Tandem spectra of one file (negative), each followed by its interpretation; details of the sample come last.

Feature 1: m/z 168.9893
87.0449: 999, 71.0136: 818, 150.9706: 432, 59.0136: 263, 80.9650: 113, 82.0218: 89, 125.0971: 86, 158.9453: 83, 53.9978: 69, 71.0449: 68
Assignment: Not annotated. Observed at 15.6 min. Energy setting: 25.

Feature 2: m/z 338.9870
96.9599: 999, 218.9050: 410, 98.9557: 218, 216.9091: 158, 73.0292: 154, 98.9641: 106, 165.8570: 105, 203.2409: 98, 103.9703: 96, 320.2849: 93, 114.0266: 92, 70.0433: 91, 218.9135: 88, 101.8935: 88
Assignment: Reads as inorganic or metal-containing ion. Observed at 15.6 min. Energy setting: 30.

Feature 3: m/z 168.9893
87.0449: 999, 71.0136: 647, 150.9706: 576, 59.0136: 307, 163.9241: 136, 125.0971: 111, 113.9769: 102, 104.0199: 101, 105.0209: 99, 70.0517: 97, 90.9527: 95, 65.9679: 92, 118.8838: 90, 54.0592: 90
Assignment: Unassigned. Observed at 15.6 min. Energy setting: 25.

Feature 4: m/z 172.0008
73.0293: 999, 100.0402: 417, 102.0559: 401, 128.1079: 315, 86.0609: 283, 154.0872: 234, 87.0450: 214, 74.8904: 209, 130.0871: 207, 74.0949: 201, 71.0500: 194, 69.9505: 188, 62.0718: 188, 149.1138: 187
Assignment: No annotation. Observed at 15.6 min. Energy setting: 25.

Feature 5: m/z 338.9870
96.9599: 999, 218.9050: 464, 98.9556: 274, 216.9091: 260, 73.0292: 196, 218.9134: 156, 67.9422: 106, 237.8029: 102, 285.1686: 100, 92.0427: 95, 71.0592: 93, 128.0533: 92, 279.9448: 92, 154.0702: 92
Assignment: Reads as inorganic or metal-containing ion. This scan alone may not settle the call. Observed at 15.6 min. Energy setting: 30.

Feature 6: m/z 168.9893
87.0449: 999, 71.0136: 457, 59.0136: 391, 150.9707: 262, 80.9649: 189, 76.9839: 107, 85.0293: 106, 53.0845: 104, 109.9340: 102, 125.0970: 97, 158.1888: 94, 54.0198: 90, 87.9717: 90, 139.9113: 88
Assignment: No confident match or formula. Observed at 15.6 min. Energy setting: 25.

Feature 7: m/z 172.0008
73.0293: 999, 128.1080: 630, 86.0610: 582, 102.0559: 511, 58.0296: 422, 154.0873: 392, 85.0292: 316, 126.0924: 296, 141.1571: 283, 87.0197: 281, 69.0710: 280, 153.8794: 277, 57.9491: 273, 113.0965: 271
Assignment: Unknown. Observed at 15.6 min. Energy setting: 25.

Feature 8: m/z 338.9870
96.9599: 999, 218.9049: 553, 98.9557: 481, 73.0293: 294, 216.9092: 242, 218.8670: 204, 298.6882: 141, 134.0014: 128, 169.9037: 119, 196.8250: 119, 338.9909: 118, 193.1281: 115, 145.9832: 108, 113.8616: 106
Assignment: Reads as inorganic or metal-containing ion. Observed at 15.6 min. Energy setting: 30.

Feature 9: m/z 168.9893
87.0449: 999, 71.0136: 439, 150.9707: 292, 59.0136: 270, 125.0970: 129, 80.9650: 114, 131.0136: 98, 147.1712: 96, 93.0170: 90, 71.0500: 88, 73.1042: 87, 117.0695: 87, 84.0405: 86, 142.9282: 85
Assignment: Not annotated. Observed at 15.6 min. Energy setting: 25.

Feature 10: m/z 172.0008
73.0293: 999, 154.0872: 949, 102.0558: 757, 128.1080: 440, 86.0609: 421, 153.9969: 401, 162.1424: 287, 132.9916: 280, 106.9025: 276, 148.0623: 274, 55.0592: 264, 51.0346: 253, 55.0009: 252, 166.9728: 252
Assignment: Not annotated. Observed at 15.6 min. Energy setting: 25.

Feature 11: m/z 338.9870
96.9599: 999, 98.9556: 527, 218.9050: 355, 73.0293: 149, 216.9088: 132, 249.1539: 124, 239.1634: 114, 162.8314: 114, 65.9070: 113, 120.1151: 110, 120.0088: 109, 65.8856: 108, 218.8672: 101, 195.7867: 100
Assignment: Reads as inorganic or metal-containing ion. This scan alone may not settle the call. Observed at 15.6 min. Energy setting: 30.

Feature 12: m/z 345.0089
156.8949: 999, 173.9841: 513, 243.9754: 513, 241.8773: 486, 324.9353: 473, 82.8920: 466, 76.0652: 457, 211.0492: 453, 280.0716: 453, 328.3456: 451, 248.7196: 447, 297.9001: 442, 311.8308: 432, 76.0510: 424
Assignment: Reads as inorganic or metal-containing ion. Observed at 15.6 min. Energy setting: 30.

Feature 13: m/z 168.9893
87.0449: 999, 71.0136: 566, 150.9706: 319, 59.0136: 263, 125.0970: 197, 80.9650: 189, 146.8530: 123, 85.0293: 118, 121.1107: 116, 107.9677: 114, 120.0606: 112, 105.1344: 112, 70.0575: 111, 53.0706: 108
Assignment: Unknown. Observed at 15.7 min. Energy setting: 25.

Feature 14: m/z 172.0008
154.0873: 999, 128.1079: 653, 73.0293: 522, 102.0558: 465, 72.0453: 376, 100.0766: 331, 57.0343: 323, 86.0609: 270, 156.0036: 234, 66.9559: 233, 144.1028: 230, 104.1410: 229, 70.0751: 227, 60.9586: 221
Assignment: Unassigned. Observed at 15.7 min. Energy setting: 25.

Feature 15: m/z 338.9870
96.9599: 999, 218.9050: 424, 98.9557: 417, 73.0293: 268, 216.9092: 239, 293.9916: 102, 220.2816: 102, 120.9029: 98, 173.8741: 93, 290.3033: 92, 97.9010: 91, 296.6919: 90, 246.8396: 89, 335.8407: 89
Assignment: Reads as inorganic or metal-containing ion. Observed at 15.7 min. Energy setting: 30.

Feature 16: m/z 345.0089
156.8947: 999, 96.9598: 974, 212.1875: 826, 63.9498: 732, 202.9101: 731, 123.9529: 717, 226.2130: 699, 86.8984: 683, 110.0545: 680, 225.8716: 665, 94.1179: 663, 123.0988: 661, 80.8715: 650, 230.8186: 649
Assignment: Reads as inorganic or metal-containing ion. Observed at 15.7 min. Energy setting: 30.

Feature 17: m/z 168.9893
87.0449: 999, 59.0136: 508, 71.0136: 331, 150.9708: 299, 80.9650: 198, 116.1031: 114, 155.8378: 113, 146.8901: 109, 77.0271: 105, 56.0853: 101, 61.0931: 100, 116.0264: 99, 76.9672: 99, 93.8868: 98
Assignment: Not annotated. Observed at 15.7 min. Energy setting: 25.

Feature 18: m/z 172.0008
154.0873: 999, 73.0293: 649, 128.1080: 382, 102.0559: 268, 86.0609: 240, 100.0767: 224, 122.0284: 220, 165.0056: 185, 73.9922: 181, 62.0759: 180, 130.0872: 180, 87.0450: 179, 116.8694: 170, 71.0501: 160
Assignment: Unassigned. Observed at 15.7 min. Energy setting: 25.

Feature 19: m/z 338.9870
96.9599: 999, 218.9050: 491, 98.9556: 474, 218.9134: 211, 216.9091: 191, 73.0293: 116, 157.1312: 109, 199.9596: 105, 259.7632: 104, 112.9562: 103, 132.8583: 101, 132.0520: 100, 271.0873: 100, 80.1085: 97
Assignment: Reads as inorganic or metal-containing ion. This scan alone may not settle the call. Observed at 15.7 min. Energy setting: 30.

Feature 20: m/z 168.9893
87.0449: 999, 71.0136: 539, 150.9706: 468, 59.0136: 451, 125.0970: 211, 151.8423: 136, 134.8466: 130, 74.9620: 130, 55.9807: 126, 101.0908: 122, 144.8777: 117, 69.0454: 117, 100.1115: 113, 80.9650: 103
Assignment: No confident match or formula. Observed at 15.7 min. Energy setting: 25.

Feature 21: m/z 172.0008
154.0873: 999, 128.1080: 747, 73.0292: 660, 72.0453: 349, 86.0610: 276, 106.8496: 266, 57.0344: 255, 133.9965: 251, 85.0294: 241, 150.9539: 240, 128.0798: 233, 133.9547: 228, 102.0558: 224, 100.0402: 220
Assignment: Unknown. Observed at 15.7 min. Energy setting: 25.

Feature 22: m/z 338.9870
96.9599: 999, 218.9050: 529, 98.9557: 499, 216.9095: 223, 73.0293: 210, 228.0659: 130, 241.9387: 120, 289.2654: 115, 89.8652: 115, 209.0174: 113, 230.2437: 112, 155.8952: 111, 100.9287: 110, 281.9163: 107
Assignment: Reads as inorganic or metal-containing ion. This scan alone may not settle the call. Observed at 15.7 min. Energy setting: 30.

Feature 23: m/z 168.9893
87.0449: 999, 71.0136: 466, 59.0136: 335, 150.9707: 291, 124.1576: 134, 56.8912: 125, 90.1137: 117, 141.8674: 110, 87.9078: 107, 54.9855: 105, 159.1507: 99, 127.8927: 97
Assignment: No annotation. Observed at 15.7 min. Energy setting: 25.

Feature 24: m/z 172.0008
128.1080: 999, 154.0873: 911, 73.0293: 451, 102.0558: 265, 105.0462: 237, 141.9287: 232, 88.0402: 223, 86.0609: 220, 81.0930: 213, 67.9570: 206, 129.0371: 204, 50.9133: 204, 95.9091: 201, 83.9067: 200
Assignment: No confident match or formula. Observed at 15.7 min. Energy setting: 25.

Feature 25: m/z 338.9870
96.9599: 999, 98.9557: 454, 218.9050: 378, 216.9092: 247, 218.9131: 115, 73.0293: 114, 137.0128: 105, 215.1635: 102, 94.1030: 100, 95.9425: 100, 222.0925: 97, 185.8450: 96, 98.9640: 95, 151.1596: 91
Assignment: Reads as inorganic or metal-containing ion. Observed at 15.7 min. Energy setting: 30.

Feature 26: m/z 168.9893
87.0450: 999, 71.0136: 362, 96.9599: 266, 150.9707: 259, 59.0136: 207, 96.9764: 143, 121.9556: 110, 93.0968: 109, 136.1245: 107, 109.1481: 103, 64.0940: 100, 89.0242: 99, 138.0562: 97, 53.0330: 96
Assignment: No annotation. Observed at 15.7 min. Energy setting: 25.

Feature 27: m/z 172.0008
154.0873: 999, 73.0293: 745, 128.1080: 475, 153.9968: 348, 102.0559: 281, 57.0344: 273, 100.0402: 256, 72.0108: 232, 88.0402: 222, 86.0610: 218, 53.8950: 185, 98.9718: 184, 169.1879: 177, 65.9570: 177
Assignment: Unassigned. Observed at 15.7 min. Energy setting: 25.

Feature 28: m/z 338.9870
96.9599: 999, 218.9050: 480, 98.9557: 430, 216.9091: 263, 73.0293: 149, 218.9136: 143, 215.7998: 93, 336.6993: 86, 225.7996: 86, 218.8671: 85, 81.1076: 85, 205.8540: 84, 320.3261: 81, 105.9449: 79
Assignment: Reads as inorganic or metal-containing ion. Observed at 15.7 min. Energy setting: 30.

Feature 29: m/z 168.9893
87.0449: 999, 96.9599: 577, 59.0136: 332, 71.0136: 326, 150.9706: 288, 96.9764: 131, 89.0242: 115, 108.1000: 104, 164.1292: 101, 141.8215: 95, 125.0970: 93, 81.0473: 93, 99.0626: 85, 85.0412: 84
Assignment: Unassigned. Observed at 15.7 min. Energy setting: 25.

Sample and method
Mass spectrometer: Thermo Scientific Orbitrap Fusion
Sample: run type: blank
Dataset: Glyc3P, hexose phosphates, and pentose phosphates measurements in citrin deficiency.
